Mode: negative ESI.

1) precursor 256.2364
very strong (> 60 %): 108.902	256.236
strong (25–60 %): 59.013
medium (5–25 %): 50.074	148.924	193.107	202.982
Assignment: The ion is C16H31O2-. What was isolated is the M+1 isotope of that ion. The spectrum may be mixed. Observed at 22.7 min. Collision energy 35.

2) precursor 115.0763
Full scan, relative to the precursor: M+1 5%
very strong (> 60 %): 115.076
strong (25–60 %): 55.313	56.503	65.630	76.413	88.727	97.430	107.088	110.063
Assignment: Ion formula probably C6H11O2-. A better scan would help confirm this. Some main peaks are unassigned, so the spectrum may be mixed. Observed at 22.7 min. Collision energy 35.

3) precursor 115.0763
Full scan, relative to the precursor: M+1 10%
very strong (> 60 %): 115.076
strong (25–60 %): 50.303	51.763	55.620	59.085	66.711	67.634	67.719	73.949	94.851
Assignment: Ion formula probably C6H11O2-. A better scan would help confirm this. Some main peaks are unassigned, so the spectrum may be mixed. Observed at 22.8 min. Collision energy 35.

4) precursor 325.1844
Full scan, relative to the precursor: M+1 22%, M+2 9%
very strong (> 60 %): 325.184 [C18H29O3S- (precursor)]
strong (25–60 %): 183.012 [C8H7O3S- (C10H22 lost)]
medium (5–25 %): 59.013 [C2H3O2-]	63.962	81.960	92.927	173.041	235.131	293.250
Assignment: C18H29O3S-; most likely C18H30O3S as [M-H]-. No structure assigned. Class: Benzene and substituted derivatives. A better scan would help confirm this. Observed at 22.8 min. Collision energy 35.
Structure candidates for C18H30O3S [M-H]-, most likely first: 4-dodecan-3-ylbenzenesulfonic acid, CCCCCCCCCC(CC)c1ccc(S(=O)(=O)O)cc1: 0.10; 4-dodecan-2-ylbenzenesulfonic acid, CCCCCCCCCCC(C)c1ccc(S(=O)(=O)O)cc1: 0.06; Dodecylbenzenesulfonic acid, CCCCCCCCCCCCc1ccc(S(=O)(=O)O)cc1: 0.05; 4-dodecan-4-ylbenzenesulfonic acid, CCCCCCCCC(CCC)c1ccc(S(=O)(=O)O)cc1: 0.03; 4-dodecan-5-ylbenzenesulfonic acid, CCCCCCCC(CCCC)c1ccc(S(=O)(=O)O)cc1: 0.03; none of these: 0.73

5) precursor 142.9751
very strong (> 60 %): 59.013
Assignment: Ion formula probably C2H4ClO5-. Another ion of the same compound would help confirm this. The spectrum may be mixed. Observed at 22.8 min. Collision energy 35.

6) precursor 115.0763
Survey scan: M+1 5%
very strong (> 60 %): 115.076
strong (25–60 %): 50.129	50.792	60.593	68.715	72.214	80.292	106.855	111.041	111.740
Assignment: Ion formula probably C6H11O2-. A better scan would help confirm this. Some main peaks are unassigned, so the spectrum may be mixed. Observed at 22.6 min. Collision energy 35.

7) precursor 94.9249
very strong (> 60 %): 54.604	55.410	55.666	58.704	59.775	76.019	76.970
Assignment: Likely inorganic or metal-containing ion. A better scan would help confirm this. Observed at 22.7 min. Collision energy 35.

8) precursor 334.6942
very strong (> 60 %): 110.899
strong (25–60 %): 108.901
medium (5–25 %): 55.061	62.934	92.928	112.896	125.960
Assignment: Likely inorganic or metal-containing ion. Observed at 22.6 min. Collision energy 35.

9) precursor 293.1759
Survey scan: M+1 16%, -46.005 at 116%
very strong (> 60 %): 221.154 [C14H21O2- (C3H4O2 lost)]	236.105 [C13H16O4-•]
strong (25–60 %): 220.147 [C14H20O2-•]
medium (5–25 %): 55.015	61.988	69.028	83.924	84.937	108.901	153.005	273.341
Assignment: The ion is C17H25O4-. A better scan would help confirm this. Observed at 22.8 min. Collision energy 35.

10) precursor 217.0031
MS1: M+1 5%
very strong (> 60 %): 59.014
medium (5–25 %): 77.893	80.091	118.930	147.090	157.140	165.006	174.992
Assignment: Losses from the precursor: C2H2O to 174.992. Ranked ion formulas (unconfirmed): C4H11O6P2- (score 0.12, explains 30%). Observed at 22.8 min. Collision energy 35.

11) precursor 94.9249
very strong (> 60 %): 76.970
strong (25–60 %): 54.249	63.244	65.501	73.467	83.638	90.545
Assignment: Likely inorganic or metal-containing ion. A better scan would help confirm this. Observed at 22.7 min. Collision energy 35.

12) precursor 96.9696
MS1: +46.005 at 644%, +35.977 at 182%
very strong (> 60 %): 60.993 [CHO3- (HCl lost)]
medium (5–25 %): 51.697	53.195	72.691	87.487
Assignment: Ion formula probably CH2ClO3-. A better scan would help confirm this. Observed at 22.8 min. Collision energy 35.
Structure candidates, most likely first: Carbonic acid, O=C(O)O as [M+Cl]-: 0.20; chloromethanetriol, OC(O)(O)Cl as [M-H]-: 0.06; none of these: 0.74

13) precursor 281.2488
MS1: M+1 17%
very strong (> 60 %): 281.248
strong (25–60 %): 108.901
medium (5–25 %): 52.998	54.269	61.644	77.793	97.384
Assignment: Ion formula probably C18H33O2-. A better scan would help confirm this. Some main peaks are unassigned, so the spectrum may be mixed. Observed at 22.6 min. Collision energy 35.

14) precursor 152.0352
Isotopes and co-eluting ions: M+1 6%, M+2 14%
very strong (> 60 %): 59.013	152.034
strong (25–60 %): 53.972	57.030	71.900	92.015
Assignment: Ion formula probably C7H6NO3-. Observed at 22.6 min. Collision energy 35.

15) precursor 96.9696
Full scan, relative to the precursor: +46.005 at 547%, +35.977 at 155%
very strong (> 60 %): 60.993 [CHO3- (HCl lost)]
medium (5–25 %): 54.935	71.887	71.977	79.012
Assignment: Ion formula probably CH2ClO3-. A better scan would help confirm this. Observed at 22.7 min. Collision energy 35.
Structure candidates, most likely first: Carbonic acid, O=C(O)O as [M+Cl]-: 0.20; chloromethanetriol, OC(O)(O)Cl as [M-H]-: 0.06; none of these: 0.74

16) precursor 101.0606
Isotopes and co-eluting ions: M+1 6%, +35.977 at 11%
very strong (> 60 %): 59.013 [C2H3O2- (C3H6 lost)]
medium (5–25 %): 51.199	51.207	53.382	60.017	96.579	101.061 [C5H9O2- (precursor)]
Assignment: C5H9O2-; most likely C5H10O2 as [M-H]-. No structure assigned. Observed at 22.7 min. Collision energy 35.
Structure candidates for C5H10O2 [M-H]-, most likely first: Propyl acetate, CCCOC(C)=O: 0.14; Isopropyl acetate, CC(=O)OC(C)C: 0.11; none of these: 0.75

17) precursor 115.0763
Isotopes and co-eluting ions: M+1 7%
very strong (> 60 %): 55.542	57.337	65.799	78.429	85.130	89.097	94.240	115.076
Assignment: Ion formula probably C6H11O2-. A better scan would help confirm this. Some main peaks are unassigned, so the spectrum may be mixed. Observed at 22.9 min. Collision energy 35.

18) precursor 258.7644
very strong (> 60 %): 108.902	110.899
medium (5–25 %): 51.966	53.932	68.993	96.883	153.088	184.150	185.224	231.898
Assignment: Likely inorganic or metal-containing ion. Observed at 22.8 min. Collision energy 35.

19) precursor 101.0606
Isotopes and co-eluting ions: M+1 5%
very strong (> 60 %): 59.013 [C2H3O2- (C3H6 lost)]
medium (5–25 %): 89.867	101.060 [C5H9O2- (precursor)]
Assignment: C5H9O2-; most likely C5H10O2 as [M-H]-. No structure assigned. A better scan would help confirm this. Observed at 22.8 min. Collision energy 35.

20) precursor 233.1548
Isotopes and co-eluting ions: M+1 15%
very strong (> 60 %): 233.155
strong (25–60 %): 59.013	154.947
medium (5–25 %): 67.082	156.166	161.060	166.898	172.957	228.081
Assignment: Ion formula probably C15H21O2-. Observed at 22.6 min. Collision energy 35.

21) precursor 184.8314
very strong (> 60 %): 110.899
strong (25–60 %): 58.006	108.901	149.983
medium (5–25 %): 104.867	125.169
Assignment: Likely inorganic or metal-containing ion. A better scan would help confirm this. Observed at 22.8 min. Collision energy 35.

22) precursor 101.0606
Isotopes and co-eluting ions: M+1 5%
very strong (> 60 %): 59.013 [C2H3O2- (C3H6 lost)]
strong (25–60 %): 101.060 [C5H9O2- (precursor)]
medium (5–25 %): 55.471	60.807	64.719	85.425	91.524	98.154
Assignment: The ion is C5H9O2-. A better scan would help confirm this. Observed at 22.6 min. Collision energy 35.

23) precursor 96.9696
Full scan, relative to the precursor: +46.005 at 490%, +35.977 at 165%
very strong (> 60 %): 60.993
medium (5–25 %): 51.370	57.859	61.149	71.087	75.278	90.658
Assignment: Ion formula probably CH2ClO3-. A better scan would help confirm this. Some main peaks are unassigned, so the spectrum may be mixed. Observed at 22.7 min. Collision energy 35.

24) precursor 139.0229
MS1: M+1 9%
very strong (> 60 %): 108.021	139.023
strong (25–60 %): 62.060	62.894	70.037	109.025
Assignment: The ion is C6H4NO3-. What was isolated is the M+1 isotope of that ion. Observed at 22.7 min. Collision energy 35.

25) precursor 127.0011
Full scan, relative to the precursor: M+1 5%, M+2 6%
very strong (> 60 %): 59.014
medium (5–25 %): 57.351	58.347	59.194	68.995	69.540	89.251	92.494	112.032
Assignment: Ion formula probably C3H2F3O2-. A better scan would help confirm this. Some main peaks are unassigned, so the spectrum may be mixed. Observed at 22.7 min. Collision energy 35.

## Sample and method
Sample origin: Vibrio cholerae
MS platform: Thermo Fusion Orbitrap
Material: bacterial cells
Method: hilic neg
Strain: N16961 background
Sample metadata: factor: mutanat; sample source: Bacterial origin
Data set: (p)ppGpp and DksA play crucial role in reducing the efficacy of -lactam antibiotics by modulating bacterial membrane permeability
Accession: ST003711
